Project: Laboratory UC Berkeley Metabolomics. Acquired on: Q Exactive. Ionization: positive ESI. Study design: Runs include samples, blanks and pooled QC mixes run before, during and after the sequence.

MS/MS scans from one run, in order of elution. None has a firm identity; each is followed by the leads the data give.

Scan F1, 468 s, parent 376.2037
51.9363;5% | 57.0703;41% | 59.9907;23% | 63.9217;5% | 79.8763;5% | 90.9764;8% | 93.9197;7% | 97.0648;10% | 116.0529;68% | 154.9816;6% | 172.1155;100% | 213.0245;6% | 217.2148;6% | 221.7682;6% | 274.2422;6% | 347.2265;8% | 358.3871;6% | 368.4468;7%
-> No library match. No formula scored well. Low-mass fragments fit 97.0648 C6H9O+, 57.0703 C4H9+.

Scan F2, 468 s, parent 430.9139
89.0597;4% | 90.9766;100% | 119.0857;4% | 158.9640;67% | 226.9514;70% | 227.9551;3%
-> Probably not a sample metabolite as such: salt cluster ion, C6H6O12Na7+. Estimated probability 0.84.

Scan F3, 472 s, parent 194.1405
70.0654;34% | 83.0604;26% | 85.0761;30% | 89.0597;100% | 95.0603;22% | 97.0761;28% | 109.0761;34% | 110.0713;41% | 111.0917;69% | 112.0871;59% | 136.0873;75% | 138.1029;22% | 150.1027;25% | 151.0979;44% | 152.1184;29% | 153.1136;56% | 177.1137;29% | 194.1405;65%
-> Composition C9H16N5+; not identified further. This ion alone may not settle the call. Estimated probability 0.93.
Peak formulas, by exact mass: 70.0654 = C4H8N+ | 83.0604 = C4H7N2+ | 85.0761 = C4H9N2+ | 95.0603 = C5H7N2+ (loss of C4H9N3) | 97.0761 = C5H9N2+ (loss of C4H7N3) | 109.0761 = C6H9N2+ (loss of C3H7N3) | 110.0713 = C5H8N3+ (loss of C4H8N2) | 111.0917 = C6H11N2+ (loss of C3H5N3) | 112.0871 = C5H10N3+ (loss of C4H6N2) | 136.0873 = C7H10N3+ (loss of C2H6N2) | 138.1029 = C7H12N3+ (loss of C2H4N2) | 150.1027 = C8H12N3+ (loss of CH4N2) | 151.0979 = C7H11N4+ (loss of C2H5N) | 152.1184 = C8H14N3+ (loss of CH2N2) | 153.1136 = C7H13N4+ (loss of C2H3N) | 194.1405 = precursor

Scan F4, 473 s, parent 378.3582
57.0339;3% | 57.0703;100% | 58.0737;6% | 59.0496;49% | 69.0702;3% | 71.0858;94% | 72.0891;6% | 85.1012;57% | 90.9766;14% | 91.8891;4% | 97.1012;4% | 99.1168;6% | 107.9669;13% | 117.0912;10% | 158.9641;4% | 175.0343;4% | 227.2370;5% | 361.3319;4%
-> [M+NH4]+ of C21H44O4; a weak lead is 1-[1-(1-dodecoxypropan-2-yloxy)propan-2-yloxy]propan-2-ol, CCCCCCCCCCCCOCC(C)OCC(C)OCC(C)O or something close to it. Estimated probability 0.68.
Peak formulas, by exact mass: 57.0703 = C4H9+ | 59.0496 = C3H7O+ | 71.0858 = C5H11+ | 85.1012 = C6H13+ | 99.1168 = C7H15+ | 117.0912 = C6H13O2+
Ranked candidates for C21H44O4 [M+NH4]+: 1-[1-(1-dodecoxypropan-2-yloxy)propan-2-yloxy]propan-2-ol, CCCCCCCCCCCCOCC(C)OCC(C)OCC(C)O 68% | 2-[2-(2-dodecoxypropoxy)propoxy]propan-1-ol, CCCCCCCCCCCCOC(C)COC(C)COC(C)CO 8% | none of these 24%

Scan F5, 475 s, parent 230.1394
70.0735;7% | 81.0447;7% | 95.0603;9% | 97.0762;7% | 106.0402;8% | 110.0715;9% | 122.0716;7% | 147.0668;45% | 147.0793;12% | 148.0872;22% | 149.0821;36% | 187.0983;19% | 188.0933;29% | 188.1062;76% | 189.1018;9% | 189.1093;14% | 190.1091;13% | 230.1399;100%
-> Best ion formula, uncertain: C12H16N5+. A better scan would help confirm this. Estimated probability 0.71.
Peak formulas, by exact mass: 81.0447 = C4H5N2+ | 95.0603 = C5H7N2+ | 97.0762 = C5H9N2+ | 106.0402 = C5H4N3+ | 110.0715 = C5H8N3+ | 122.0716 = C6H8N3+ | 147.0668 = C7H7N4+ (loss of C5H9N) | 147.0793 = C8H9N3+• | 148.0872 = C8H10N3+ (loss of C4H6N2) | 149.0821 = C7H9N4+ (loss of C5H7N) | 187.0983 = C10H11N4+ (loss of C2H5N) | 188.0933 = C9H10N5+ (loss of C3H6) | 188.1062 = C10H12N4+• | 189.1018 = C9H11N5+• | 230.1399 = precursor

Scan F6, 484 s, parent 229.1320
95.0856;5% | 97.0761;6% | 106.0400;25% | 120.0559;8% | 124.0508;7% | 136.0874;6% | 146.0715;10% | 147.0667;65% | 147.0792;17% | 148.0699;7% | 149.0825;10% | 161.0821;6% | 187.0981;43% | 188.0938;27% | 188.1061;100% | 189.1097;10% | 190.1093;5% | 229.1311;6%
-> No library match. No formula scored well. Low-mass fragments fit 97.0761 C5H9N2+, 95.0856 C7H11+.

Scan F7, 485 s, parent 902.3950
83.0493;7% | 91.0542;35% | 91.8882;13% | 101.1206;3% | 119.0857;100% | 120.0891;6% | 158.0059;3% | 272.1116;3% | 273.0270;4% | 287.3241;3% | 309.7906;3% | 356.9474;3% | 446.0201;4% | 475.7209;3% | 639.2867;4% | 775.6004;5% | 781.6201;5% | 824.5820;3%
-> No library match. No formula scored well. Low-mass fragments fit 119.0857 C9H11+, 91.0542 C7H7+, 83.0493 C5H7O+.

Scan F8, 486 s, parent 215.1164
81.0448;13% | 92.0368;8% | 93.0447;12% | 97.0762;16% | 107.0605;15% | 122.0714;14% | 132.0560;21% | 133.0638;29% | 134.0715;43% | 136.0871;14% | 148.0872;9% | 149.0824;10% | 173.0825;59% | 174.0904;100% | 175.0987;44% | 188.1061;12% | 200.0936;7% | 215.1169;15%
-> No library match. No formula scored well. Neutral losses: HCN to 188.1061. Low-mass fragments fit 173.0825 C9H9N4+, 149.0824 C7H9N4+, 148.0872 C8H10N3+, 107.0605 C6H7N2+, 97.0762 C5H9N2+, 93.0447 C5H5N2+, 81.0448 C4H5N2+.

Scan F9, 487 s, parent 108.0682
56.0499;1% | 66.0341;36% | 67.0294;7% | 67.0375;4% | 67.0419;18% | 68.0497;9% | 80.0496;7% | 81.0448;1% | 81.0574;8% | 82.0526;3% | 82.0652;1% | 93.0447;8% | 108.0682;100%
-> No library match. No formula scored well. Neutral losses: HCN to 81.0574. Low-mass fragments fit 93.0447 C5H5N2+, 80.0496 C5H6N+, 68.0497 C4H6N+, 67.0294 C3H3N2+, 66.0341 C4H4N+.

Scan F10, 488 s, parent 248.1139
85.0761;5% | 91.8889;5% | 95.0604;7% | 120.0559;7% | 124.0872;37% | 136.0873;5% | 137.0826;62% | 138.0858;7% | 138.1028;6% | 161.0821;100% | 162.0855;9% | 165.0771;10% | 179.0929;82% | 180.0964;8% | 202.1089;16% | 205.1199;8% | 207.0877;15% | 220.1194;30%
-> Best ion formula, uncertain: C11H14N5O2+. Estimated probability 0.61.
Peak formulas, by exact mass: 85.0761 = C4H9N2+ | 95.0604 = C5H7N2+ | 120.0559 = C6H6N3+ | 124.0872 = C6H10N3+ | 136.0873 = C7H10N3+ | 137.0826 = C6H9N4+ | 138.1028 = C7H12N3+ | 161.0821 = C8H9N4+ (loss of C3H5NO2) | 165.0771 = C7H9N4O+ (loss of C4H5NO) | 179.0929 = C8H11N4O+ (loss of C3H3NO) | 202.1089 = C10H12N5+ (loss of CH2O2) | 207.0877 = C9H11N4O2+ (loss of C2H3N) | 220.1194 = C10H14N5O+ (loss of CO)

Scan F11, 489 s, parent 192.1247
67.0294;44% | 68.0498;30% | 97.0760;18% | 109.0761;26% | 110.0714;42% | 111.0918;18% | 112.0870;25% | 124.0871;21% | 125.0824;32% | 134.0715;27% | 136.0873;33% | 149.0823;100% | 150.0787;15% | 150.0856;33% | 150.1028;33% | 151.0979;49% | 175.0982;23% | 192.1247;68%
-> Best ion formula, uncertain: C9H14N5+. Estimated probability 0.88.
Peak formulas, by exact mass: 67.0294 = C3H3N2+ | 68.0498 = C4H6N+ | 97.0760 = C5H9N2+ (loss of C4H5N3) | 109.0761 = C6H9N2+ (loss of C3H5N3) | 110.0714 = C5H8N3+ (loss of C4H6N2) | 111.0918 = C6H11N2+ (loss of C3H3N3) | 112.0870 = C5H10N3+ (loss of C4H4N2) | 124.0871 = C6H10N3+ (loss of C3H4N2) | 125.0824 = C5H9N4+ (loss of C4H5N) | 134.0715 = C7H8N3+ (loss of C2H6N2) | 136.0873 = C7H10N3+ (loss of C2H4N2) | 149.0823 = C7H9N4+ (loss of C2H5N) | 150.1028 = C8H12N3+ (loss of CH2N2) | 151.0979 = C7H11N4+ (loss of C2H3N) | 175.0982 = C9H11N4+ (loss of NH3) | 192.1247 = precursor

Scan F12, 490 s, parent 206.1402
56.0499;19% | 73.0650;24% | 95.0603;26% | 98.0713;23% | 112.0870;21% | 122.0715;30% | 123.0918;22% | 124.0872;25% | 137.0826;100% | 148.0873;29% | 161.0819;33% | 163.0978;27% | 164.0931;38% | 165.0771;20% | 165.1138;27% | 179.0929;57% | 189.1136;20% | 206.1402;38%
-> Best ion formula, uncertain: C10H16N5+. Estimated probability 0.68.
Peak formulas, by exact mass: 56.0499 = C3H6N+ | 95.0603 = C5H7N2+ | 98.0713 = C4H8N3+ | 112.0870 = C5H10N3+ (loss of C5H6N2) | 122.0715 = C6H8N3+ (loss of C4H8N2) | 123.0918 = C7H11N2+ (loss of C3H5N3) | 124.0872 = C6H10N3+ (loss of C4H6N2) | 137.0826 = C6H9N4+ (loss of C4H7N) | 148.0873 = C8H10N3+ (loss of C2H6N2) | 161.0819 = C8H9N4+ (loss of C2H7N) | 163.0978 = C8H11N4+ (loss of C2H5N) | 164.0931 = C7H10N5+ (loss of C3H6) | 165.1138 = C8H13N4+ (loss of C2H3N) | 189.1136 = C10H13N4+ (loss of NH3) | 206.1402 = precursor

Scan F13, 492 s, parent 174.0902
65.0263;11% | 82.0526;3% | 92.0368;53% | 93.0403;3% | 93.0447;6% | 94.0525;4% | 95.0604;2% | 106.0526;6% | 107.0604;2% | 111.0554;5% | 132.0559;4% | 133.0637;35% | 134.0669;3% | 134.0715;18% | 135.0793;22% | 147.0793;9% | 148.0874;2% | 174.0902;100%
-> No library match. No formula scored well. Neutral losses: HCN to 147.0793. Low-mass fragments fit 134.0715 C7H8N3+, 132.0559 C7H6N3+.

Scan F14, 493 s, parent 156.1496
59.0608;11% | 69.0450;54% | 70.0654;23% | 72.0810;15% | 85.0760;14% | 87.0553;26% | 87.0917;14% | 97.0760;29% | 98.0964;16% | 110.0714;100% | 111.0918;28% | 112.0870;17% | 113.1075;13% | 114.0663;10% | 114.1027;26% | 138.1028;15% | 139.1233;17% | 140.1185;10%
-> C8H18N3+; most likely C8H17N3 as [M+H]+. No structure assigned. Estimated probability 0.84.
Peak formulas, by exact mass: 59.0608 = C2H7N2+ (loss of C6H11N) | 69.0450 = C3H5N2+ (loss of C5H13N) | 70.0654 = C4H8N+ (loss of C4H10N2) | 72.0810 = C4H10N+ (loss of C4H8N2) | 85.0760 = C4H9N2+ (loss of C4H9N) | 87.0917 = C4H11N2+ (loss of C4H7N) | 97.0760 = C5H9N2+ (loss of C3H9N) | 98.0964 = C6H12N+ (loss of C2H6N2) | 111.0918 = C6H11N2+ (loss of C2H7N) | 112.0870 = C5H10N3+ (loss of C3H8) | 113.1075 = C6H13N2+ (loss of C2H5N) | 114.1027 = C5H12N3+ (loss of C3H6) | 139.1233 = C8H15N2+ (loss of NH3) | 140.1185 = C7H14N3+ (loss of CH4)

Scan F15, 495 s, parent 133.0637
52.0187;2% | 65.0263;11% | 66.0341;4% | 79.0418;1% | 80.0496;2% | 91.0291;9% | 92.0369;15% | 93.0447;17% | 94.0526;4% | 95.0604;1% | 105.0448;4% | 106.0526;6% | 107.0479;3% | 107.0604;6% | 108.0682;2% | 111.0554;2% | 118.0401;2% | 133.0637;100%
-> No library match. No formula scored well. Neutral losses: HCN to 106.0526. Low-mass fragments fit 118.0401 C6H4N3+, 105.0448 C6H5N2+, 93.0447 C5H5N2+, 91.0291 C5H3N2+, 66.0341 C4H4N+.

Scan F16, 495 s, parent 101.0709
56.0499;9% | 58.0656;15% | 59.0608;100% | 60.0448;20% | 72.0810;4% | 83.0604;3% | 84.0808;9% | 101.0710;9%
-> C4H9N2O+; most likely C4H8N2O as [M+H]+. No structure assigned. Estimated probability 0.81.
Peak formulas, by exact mass: 56.0499 = C3H6N+ (loss of CH3NO) | 58.0656 = C3H8N+ (loss of HNCO) | 59.0608 = C2H7N2+ (loss of C2H2O) | 60.0448 = C2H6NO+ (loss of C2H3N) | 101.0710 = precursor

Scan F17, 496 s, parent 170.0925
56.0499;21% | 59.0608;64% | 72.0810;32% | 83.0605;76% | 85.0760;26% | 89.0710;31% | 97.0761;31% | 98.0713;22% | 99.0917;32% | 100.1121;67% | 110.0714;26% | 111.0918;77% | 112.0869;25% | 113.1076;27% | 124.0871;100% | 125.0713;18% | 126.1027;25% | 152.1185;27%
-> C7H12N3O2+; most likely C7H11N3O2 as [M+H]+. No structure assigned. Estimated probability 0.80.
Peak formulas, by exact mass: 56.0499 = C3H6N+ | 59.0608 = C2H7N2+ | 72.0810 = C4H10N+ (loss of C3H2N2O2) | 83.0605 = C4H7N2+ (loss of C3H5NO2) | 85.0760 = C4H9N2+ (loss of C3H3NO2) | 89.0710 = C3H9N2O+ (loss of C4H3NO) | 97.0761 = C5H9N2+ (loss of C2H3NO2) | 98.0713 = C4H8N3+ (loss of C3H4O2) | 99.0917 = C5H11N2+ (loss of C2HNO2) | 110.0714 = C5H8N3+ (loss of C2H4O2) | 111.0918 = C6H11N2+ (loss of CHNO2) | 112.0869 = C5H10N3+ (loss of C2H2O2) | 124.0871 = C6H10N3+ (loss of CH2O2) | 125.0713 = C6H9N2O+ (loss of CH3NO) | 126.1027 = C6H12N3+ (loss of CO2)
Ranked candidates: 1-Methyl-L-histidine, Cn1cnc(CC(N)C(=O)O)c1 as [M+H]+ 6% | 3-methylhistidine, C[n+]1c[nH]cc1CC(N)C(=O)O as [M+H]+ 6% | 2-(1H-imidazol-5-ylmethylamino)propanoic acid, CC(NCc1cnc[nH]1)C(=O)O as [M+H]+ 4% | none of these 84%

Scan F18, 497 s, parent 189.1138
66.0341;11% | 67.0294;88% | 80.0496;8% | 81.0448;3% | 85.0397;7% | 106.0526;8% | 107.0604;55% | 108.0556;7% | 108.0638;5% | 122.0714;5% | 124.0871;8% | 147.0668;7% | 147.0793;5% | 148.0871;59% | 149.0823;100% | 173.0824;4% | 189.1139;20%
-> Best ion formula, uncertain: C10H13N4+. A better scan would help confirm this. Estimated probability 0.88.
Peak formulas, by exact mass: 66.0341 = C4H4N+ | 67.0294 = C3H3N2+ | 80.0496 = C5H6N+ | 107.0604 = C6H7N2+ (loss of C4H6N2) | 108.0556 = C5H6N3+ (loss of C5H7N) | 122.0714 = C6H8N3+ (loss of C4H5N) | 124.0871 = C6H10N3+ (loss of C4H3N) | 147.0668 = C7H7N4+ (loss of C3H6) | 148.0871 = C8H10N3+ (loss of C2H3N) | 149.0823 = C7H9N4+ (loss of C3H4) | 189.1139 = precursor

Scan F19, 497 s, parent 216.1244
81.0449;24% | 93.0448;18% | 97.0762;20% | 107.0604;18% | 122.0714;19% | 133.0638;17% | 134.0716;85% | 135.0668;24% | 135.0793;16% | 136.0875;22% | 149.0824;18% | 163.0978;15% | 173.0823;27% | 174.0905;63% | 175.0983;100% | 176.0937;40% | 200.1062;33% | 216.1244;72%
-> Composition C11H14N5+; not identified further. A better scan would help confirm this. Estimated probability 0.94.
Peak formulas, by exact mass: 81.0449 = C4H5N2+ | 93.0448 = C5H5N2+ | 97.0762 = C5H9N2+ | 107.0604 = C6H7N2+ | 122.0714 = C6H8N3+ (loss of C5H6N2) | 133.0638 = C7H7N3+• | 134.0716 = C7H8N3+ (loss of C4H6N2) | 135.0668 = C6H7N4+ (loss of C5H7N) | 135.0793 = C7H9N3+• | 136.0875 = C7H10N3+ (loss of C4H4N2) | 149.0824 = C7H9N4+ (loss of C4H5N) | 163.0978 = C8H11N4+ (loss of C3H3N) | 173.0823 = C9H9N4+ (loss of C2H5N) | 174.0905 = C9H10N4+• | 175.0983 = C9H11N4+ (loss of C2H3N) | 176.0937 = C8H10N5+ (loss of C3H4) | 200.1062 = C11H12N4+• | 216.1244 = precursor

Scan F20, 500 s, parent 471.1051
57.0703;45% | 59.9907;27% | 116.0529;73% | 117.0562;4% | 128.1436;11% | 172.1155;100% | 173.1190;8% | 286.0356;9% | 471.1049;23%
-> Probably not a sample metabolite as such: aluminium adduct ion, AlC17H25O12Na+. Estimated probability 0.61.

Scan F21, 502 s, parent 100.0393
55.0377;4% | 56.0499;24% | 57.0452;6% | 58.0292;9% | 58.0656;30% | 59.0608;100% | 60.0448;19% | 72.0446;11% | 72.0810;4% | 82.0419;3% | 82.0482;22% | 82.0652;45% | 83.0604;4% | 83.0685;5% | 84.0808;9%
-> C4H6NO2+; most likely C4H5NO2 as [M+H]+. No structure assigned. Some main peaks are unassigned, so the spectrum may be mixed.

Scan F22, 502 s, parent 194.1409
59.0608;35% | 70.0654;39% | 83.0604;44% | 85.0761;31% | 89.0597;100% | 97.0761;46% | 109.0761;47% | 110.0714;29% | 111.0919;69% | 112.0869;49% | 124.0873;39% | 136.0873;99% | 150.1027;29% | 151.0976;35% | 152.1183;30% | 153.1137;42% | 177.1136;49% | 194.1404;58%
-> Best ion formula, uncertain: C9H16N5+. The call may need more than this one scan. Estimated probability 0.71.
Peak formulas, by exact mass: 59.0608 = C2H7N2+ | 70.0654 = C4H8N+ | 83.0604 = C4H7N2+ | 85.0761 = C4H9N2+ | 97.0761 = C5H9N2+ (loss of C4H7N3) | 109.0761 = C6H9N2+ (loss of C3H7N3) | 110.0714 = C5H8N3+ (loss of C4H8N2) | 111.0919 = C6H11N2+ (loss of C3H5N3) | 112.0869 = C5H10N3+ (loss of C4H6N2) | 124.0873 = C6H10N3+ (loss of C3H6N2) | 136.0873 = C7H10N3+ (loss of C2H6N2) | 150.1027 = C8H12N3+ (loss of CH4N2) | 151.0976 = C7H11N4+ (loss of C2H5N) | 152.1183 = C8H14N3+ (loss of CH2N2) | 153.1137 = C7H13N4+ (loss of C2H3N) | 194.1404 = precursor

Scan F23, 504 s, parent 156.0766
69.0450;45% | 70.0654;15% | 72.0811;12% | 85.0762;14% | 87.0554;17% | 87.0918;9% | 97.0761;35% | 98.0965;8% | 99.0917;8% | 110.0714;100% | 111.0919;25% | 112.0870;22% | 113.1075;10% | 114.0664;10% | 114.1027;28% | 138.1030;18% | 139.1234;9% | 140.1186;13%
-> [M+H]+ of C6H9N3O2; best candidate, uncertain: histidine, NC(Cc1c[nH]cn1)C(=O)O. Estimated probability 0.63.
Peak formulas, by exact mass: 69.0450 = C3H5N2+ (loss of C3H5NO2) | 70.0654 = C4H8N+ (loss of C2H2N2O2) | 72.0811 = C4H10N+ (loss of C2N2O2) | 85.0762 = C4H9N2+ (loss of C2HNO2) | 87.0554 = C3H7N2O+ (loss of C3H3NO) | 97.0761 = C5H9N2+ (loss of CHNO2) | 110.0714 = C5H8N3+ (loss of CH2O2) | 112.0870 = C5H10N3+ (loss of CO2) | 114.0664 = C4H8N3O+ (loss of C2H2O)
Ranked candidates for C6H9N3O2 [M+H]+: histidine, NC(Cc1c[nH]cn1)C(=O)O 63% | none of these 37%

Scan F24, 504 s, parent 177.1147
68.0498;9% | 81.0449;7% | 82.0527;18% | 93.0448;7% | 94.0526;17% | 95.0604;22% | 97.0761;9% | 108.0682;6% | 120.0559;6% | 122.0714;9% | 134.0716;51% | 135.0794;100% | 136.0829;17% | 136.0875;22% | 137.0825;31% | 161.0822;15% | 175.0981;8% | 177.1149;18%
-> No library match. No formula scored well. Low-mass fragments fit 161.0822 C8H9N4+, 137.0825 C6H9N4+, 134.0716 C7H8N3+, 122.0714 C6H8N3+, 120.0559 C6H6N3+, 97.0761 C5H9N2+, 95.0604 C5H7N2+, 93.0448 C5H5N2+, 81.0449 C4H5N2+, 68.0498 C4H6N+.

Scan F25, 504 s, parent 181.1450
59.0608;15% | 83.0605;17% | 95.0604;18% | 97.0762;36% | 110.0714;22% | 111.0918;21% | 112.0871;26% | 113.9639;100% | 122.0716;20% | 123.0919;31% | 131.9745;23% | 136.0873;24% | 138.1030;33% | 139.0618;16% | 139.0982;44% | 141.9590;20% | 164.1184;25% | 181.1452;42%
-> Composition C9H17N4+; not identified further. This ion alone may not settle the call. Estimated probability 0.92.
Peak formulas, by exact mass: 59.0608 = C2H7N2+ | 83.0605 = C4H7N2+ (loss of C5H10N2) | 95.0604 = C5H7N2+ (loss of C4H10N2) | 97.0762 = C5H9N2+ (loss of C4H8N2) | 110.0714 = C5H8N3+ (loss of C4H9N) | 111.0918 = C6H11N2+ (loss of C3H6N2) | 112.0871 = C5H10N3+ (loss of C4H7N) | 122.0716 = C6H8N3+ (loss of C3H9N) | 123.0919 = C7H11N2+ (loss of C2H6N2) | 136.0873 = C7H10N3+ (loss of C2H7N) | 138.1030 = C7H12N3+ (loss of C2H5N) | 139.0982 = C6H11N4+ (loss of C3H6) | 164.1184 = C9H14N3+ (loss of NH3) | 181.1452 = precursor
